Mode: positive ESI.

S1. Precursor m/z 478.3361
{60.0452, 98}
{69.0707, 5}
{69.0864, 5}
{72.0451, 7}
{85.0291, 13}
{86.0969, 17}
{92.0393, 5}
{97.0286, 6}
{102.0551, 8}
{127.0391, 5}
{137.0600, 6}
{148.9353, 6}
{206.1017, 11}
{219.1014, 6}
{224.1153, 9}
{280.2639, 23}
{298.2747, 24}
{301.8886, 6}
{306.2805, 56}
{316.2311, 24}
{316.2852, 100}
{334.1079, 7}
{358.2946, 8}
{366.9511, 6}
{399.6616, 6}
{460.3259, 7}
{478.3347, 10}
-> A weak lead: HexCer 18:0;O2, C24H47NO8, [M+H]+. Confidence 0.59. Elutes at 718 s.
Peak assignments: 478.3347 C24H48NO8+ precursor | 316.2852 C18H38NO3+ (loss of C6H10O5) | 298.2747 C18H36NO2+ (loss of C6H12O6) | 280.2639 C18H34NO+ (loss of C6H14O7) | 137.0600 C8H9O2+ | 127.0391 C6H7O3+ | 102.0551 C4H8NO2+ | 97.0286 C5H5O2+ | 86.0969 C5H12N+ | 85.0291 C4H5O2+ | 72.0451 C3H6NO+ | 69.0707 C5H9+ | 60.0452 C2H6NO+

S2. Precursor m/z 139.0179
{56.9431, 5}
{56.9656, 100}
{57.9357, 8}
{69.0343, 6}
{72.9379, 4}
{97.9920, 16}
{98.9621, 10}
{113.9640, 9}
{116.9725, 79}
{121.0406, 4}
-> Reads as inorganic or metal-containing ion. Confidence 0.80. Elutes at 718 s.

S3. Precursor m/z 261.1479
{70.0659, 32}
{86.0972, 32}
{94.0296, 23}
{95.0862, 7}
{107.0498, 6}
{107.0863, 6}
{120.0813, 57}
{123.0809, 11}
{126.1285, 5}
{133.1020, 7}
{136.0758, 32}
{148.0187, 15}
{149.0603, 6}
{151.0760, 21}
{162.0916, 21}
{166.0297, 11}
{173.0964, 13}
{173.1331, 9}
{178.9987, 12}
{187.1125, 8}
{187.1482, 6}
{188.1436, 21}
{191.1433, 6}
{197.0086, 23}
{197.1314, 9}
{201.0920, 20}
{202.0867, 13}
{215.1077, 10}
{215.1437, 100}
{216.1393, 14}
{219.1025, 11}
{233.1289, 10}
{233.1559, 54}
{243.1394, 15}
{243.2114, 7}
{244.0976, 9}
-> Neutral losses: H2O to 243.1394, C3H6 to 219.1025, CH2O2 to 215.1437, C2H6O to 215.1077. By mass alone: 173.1331 C13H17+, 151.0760 C9H11O2+, 133.1020 C10H13+, 126.1285 C8H16N+, 123.0809 C8H11O+, 107.0863 C8H11+, 107.0498 C7H7O+, 95.0862 C7H11+, 86.0972 C5H12N+, 70.0659 C4H8N+. Commonly read as 70.0659 (proline immonium), though other structures fit. No confident formula. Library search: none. Elutes at 718 s.

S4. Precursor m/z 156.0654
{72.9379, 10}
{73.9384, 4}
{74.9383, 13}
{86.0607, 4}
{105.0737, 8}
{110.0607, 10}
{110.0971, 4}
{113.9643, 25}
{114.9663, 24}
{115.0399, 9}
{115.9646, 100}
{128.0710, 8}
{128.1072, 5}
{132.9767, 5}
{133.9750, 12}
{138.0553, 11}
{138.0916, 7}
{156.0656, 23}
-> Ion formula probably C7H10NO3+. This spectrum alone may not be enough to confirm it. Much of the strong signal is not assigned to this ion. Elutes at 718 s.

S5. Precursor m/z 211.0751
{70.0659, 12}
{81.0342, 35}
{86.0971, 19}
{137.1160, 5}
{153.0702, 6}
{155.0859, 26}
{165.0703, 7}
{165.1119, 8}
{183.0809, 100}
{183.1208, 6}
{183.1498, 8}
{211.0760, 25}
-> Neutral losses: CO to 183.0809. By mass alone: 155.0859 C12H11+, 86.0971 C5H12N+, 81.0342 C5H5O+, 70.0659 C4H8N+. Commonly read as 86.0971 (leucine or isoleucine immonium), though other structures fit. No confident formula. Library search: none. Elutes at 718 s.

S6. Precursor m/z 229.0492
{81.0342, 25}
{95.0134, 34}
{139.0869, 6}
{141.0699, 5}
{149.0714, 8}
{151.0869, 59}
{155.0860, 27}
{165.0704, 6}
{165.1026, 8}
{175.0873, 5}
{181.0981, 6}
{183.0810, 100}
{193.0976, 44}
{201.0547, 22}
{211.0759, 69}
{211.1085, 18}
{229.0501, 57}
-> Neutral losses: CO to 201.0547. By mass alone: 95.0134 C5H3O2+, 81.0342 C5H5O+. No confident formula. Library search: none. Elutes at 718 s.

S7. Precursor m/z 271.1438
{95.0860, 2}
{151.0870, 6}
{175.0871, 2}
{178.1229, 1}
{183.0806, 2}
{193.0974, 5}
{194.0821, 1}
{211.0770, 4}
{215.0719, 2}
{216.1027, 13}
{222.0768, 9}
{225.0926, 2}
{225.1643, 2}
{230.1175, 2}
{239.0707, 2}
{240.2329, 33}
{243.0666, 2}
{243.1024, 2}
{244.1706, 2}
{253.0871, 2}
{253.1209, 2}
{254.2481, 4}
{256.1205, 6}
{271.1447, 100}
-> Neutral losses: C6H6 to 193.0974. By mass alone: 151.0870 C8H11N2O+, 95.0860 C7H11+. No confident formula. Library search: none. Elutes at 718 s.

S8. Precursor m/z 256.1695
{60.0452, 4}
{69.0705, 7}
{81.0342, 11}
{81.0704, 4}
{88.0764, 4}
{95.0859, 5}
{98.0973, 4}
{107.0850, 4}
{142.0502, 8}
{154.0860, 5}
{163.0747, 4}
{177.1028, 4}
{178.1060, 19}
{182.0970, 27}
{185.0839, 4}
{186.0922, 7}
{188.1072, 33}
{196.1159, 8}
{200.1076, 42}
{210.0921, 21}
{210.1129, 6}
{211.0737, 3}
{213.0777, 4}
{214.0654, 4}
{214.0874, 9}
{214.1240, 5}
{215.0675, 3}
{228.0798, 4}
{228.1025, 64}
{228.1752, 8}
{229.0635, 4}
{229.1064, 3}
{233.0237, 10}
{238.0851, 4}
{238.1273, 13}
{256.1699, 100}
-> Ion formula probably C17H22NO+. Elutes at 718 s.

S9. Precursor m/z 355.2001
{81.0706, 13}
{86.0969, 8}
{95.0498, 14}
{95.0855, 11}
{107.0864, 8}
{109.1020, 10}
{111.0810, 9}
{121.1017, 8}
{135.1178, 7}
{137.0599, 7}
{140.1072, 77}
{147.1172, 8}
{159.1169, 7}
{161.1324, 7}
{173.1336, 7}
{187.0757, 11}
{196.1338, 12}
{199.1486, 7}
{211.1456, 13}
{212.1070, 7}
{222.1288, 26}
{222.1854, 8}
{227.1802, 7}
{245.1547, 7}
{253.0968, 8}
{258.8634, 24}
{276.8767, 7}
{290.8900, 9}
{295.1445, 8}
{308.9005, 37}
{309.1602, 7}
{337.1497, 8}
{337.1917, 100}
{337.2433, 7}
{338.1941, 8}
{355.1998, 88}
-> Neutral losses: H2O to 337.1917. By mass alone: 173.1336 C13H17+, 147.1172 C11H15+, 140.1072 C8H14NO+, 135.1178 C10H15+, 121.1017 C9H13+, 111.0810 C7H11O+, 109.1020 C8H13+, 107.0864 C8H11+, 95.0855 C7H11+, 95.0498 C6H7O+, 86.0969 C5H12N+, 81.0706 C6H9+. No confident formula. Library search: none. Elutes at 719 s.

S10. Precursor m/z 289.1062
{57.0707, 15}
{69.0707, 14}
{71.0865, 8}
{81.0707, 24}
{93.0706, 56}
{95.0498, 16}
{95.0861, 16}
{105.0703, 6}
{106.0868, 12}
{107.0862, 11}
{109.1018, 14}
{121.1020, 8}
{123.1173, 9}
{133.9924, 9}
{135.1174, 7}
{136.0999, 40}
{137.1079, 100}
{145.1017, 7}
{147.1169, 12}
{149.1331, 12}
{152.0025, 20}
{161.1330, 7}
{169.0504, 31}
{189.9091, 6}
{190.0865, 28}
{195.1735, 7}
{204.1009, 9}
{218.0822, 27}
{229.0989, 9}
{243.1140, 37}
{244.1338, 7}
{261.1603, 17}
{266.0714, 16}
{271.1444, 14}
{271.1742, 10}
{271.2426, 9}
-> By mass alone: 169.0504 C8H9O4+, 161.1330 C12H17+, 149.1331 C11H17+, 145.1017 C11H13+, 137.1079 C8H13N2+, 135.1174 C10H15+, 123.1173 C9H15+, 121.1020 C9H13+, 109.1018 C8H13+, 107.0862 C8H11+, 106.0868 C4H12NO2+, 105.0703 C8H9+, 95.0861 C7H11+, 95.0498 C6H7O+, 93.0706 C7H9+, 81.0707 C6H9+, 69.0707 C5H9+. No confident formula. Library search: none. Elutes at 719 s.

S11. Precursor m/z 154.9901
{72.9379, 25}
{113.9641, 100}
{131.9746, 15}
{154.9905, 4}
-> Reads as inorganic or metal-containing ion. Confidence 0.80. Elutes at 719 s.

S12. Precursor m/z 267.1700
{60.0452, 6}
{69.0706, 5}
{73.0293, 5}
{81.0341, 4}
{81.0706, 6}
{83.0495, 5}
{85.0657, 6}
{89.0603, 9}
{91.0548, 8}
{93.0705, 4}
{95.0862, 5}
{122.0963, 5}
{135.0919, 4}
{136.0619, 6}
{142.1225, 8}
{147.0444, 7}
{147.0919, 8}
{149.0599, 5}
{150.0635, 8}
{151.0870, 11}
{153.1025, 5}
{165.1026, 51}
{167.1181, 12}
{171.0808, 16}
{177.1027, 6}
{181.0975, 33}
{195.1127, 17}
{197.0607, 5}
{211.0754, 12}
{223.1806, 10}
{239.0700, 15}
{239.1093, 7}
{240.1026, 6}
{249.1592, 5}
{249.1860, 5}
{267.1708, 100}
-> Ion formula probably C14H23N2O3+. This spectrum alone may not be enough to confirm it. Confidence 0.76. Elutes at 719 s.
Peak assignments: 267.1708 C14H23N2O3+ precursor | 223.1806 C13H23N2O+ (loss of CO2) | 195.1127 C10H15N2O2+ (loss of C4H8O) | 181.0975 C9H13N2O2+ (loss of C5H10O) | 177.1027 C10H13N2O+ (loss of C4H10O2) | 171.0808 C12H11O+ (loss of C2H12N2O2) | 167.1181 C9H15N2O+ (loss of C5H8O2) | 165.1026 C9H13N2O+ (loss of C5H10O2) | 153.1025 C8H13N2O+ (loss of C6H10O2) | 151.0870 C8H11N2O+ (loss of C6H12O2) | 149.0599 C9H9O2+ (loss of C5H14N2O) | 147.0919 C9H11N2+ (loss of C5H12O3) | 142.1225 C8H16NO+ (loss of C6H7NO2) | 135.0919 C8H11N2+ (loss of C6H12O3) | 122.0963 C8H12N+ (loss of C6H11NO3) | 95.0862 C7H11+ (loss of C7H12N2O3) | 93.0705 C7H9+ (loss of C7H14N2O3) | 91.0548 C7H7+ (loss of C7H16N2O3) | 85.0657 C5H9O+ (loss of C9H14N2O2) | 83.0495 C5H7O+ (loss of C9H16N2O2) | 81.0706 C6H9+ (loss of C8H14N2O3) | 81.0341 C5H5O+ (loss of C9H18N2O2) | 73.0293 C3H5O2+ (loss of C11H18N2O) | 69.0706 C5H9+ (loss of C9H14N2O3) | 60.0452 C2H6NO+

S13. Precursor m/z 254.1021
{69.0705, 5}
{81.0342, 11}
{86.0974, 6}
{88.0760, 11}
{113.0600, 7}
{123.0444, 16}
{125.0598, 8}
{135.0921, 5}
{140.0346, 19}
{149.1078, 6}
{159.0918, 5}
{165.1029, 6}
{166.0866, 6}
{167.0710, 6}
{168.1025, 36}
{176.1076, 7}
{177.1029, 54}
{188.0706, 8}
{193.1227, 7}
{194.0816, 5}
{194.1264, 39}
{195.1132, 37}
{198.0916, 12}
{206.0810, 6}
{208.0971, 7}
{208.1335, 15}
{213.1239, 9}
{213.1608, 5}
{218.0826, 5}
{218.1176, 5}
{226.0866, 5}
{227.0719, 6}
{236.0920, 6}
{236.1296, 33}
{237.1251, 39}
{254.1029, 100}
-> Ion formula probably C12H16NO5+. Another ion of the same compound would help confirm this. Elutes at 719 s.

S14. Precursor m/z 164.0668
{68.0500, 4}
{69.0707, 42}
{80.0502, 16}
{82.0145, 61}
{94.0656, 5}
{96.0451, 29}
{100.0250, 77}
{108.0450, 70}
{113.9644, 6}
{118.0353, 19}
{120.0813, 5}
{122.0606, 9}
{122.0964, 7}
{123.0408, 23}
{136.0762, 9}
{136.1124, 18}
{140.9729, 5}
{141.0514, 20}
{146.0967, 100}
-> By mass alone: 96.0451 C5H6NO+. No confident formula. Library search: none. Elutes at 720 s.

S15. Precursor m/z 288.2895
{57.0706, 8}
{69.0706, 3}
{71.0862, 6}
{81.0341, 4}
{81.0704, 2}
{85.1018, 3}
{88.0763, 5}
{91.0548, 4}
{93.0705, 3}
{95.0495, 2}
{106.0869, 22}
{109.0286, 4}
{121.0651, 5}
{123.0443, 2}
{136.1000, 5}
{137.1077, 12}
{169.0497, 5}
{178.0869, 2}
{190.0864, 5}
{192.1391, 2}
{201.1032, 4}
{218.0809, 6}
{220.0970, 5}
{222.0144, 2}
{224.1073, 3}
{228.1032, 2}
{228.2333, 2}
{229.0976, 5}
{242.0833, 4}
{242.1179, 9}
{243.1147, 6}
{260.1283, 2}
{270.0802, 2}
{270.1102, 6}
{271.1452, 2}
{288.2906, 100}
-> The ion is C17H38NO2+. Elutes at 720 s.

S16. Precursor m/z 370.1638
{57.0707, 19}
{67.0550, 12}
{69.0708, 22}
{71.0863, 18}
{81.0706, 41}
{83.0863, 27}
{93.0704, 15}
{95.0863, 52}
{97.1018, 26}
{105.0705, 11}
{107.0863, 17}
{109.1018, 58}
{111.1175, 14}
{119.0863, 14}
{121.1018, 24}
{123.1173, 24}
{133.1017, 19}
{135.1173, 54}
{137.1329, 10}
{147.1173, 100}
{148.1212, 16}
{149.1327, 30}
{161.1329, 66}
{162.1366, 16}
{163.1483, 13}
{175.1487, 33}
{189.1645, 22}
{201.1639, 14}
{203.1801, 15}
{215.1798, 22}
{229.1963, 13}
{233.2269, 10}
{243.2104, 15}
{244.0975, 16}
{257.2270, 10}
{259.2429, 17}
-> By mass alone: 161.1329 C12H17+, 149.1327 C11H17+, 147.1173 C11H15+, 137.1329 C10H17+, 135.1173 C10H15+, 133.1017 C10H13+, 123.1173 C9H15+, 121.1018 C9H13+, 119.0863 C9H11+, 111.1175 C8H15+, 109.1018 C8H13+, 107.0863 C8H11+, 105.0705 C8H9+, 97.1018 C7H13+, 95.0863 C7H11+, 93.0704 C7H9+, 83.0863 C6H11+, 81.0706 C6H9+, 71.0863 C5H11+, 67.0550 C5H7+. Ranked ion formulas (unconfirmed): C21H24NO5+ 0.30. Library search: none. Elutes at 720 s.

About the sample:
Source given for the study: cereal vinegar sediment (food)
Acquired on: Q Exactive HF-X
Method: positive mode, HSS T3, Q Exactive HF-X
Extract: 80% methanol
Material: cereal vinegar sediment
Dataset: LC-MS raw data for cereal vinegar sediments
